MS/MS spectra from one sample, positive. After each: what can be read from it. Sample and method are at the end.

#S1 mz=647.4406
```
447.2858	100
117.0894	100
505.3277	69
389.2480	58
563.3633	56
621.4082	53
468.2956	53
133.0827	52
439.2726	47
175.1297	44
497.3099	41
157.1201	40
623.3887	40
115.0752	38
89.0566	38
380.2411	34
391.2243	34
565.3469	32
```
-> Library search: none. No formula scored well. Low-mass fragments fit 115.0752 C6H11O2+. RT = 587 s

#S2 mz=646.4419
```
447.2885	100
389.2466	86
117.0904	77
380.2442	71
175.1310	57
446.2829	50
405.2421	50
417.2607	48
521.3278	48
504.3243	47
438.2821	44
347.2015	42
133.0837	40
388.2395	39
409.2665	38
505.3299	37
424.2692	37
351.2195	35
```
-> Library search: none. No formula scored well. Low-mass fragments fit 117.0904 C6H13O2+. RT = 598 s

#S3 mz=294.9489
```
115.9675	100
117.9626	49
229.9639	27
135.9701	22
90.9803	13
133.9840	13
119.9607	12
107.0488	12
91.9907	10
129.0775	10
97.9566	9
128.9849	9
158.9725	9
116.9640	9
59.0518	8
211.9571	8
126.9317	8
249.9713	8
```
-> Reads as inorganic or metal-containing ion. (p = 0.65). RT = 717 s

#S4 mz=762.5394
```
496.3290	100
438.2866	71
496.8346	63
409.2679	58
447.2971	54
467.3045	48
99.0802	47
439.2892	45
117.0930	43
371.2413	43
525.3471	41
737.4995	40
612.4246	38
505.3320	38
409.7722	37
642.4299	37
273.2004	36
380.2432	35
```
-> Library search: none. No formula scored well. Low-mass fragments fit 99.0802 C6H11O+. RT = 726 s

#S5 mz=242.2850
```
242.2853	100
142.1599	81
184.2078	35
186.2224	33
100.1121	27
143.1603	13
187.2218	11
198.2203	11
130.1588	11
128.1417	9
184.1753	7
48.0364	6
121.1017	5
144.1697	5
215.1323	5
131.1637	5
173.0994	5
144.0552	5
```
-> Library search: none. No formula scored well. Mass differences fit C4H8 to 186.2224. Low-mass fragments fit 130.1588 C8H20N+, 100.1121 C6H14N+. RT = 839 s

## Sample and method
Organism: Mus musculus
MS platform: maXis
Study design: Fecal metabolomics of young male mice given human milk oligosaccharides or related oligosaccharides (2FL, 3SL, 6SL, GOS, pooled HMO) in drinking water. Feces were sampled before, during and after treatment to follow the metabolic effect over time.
Time: day after treatment: d11
Material: feces
Treatment stage: Post-treatment
Method: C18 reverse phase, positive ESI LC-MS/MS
Treatment: drinking water only (control)
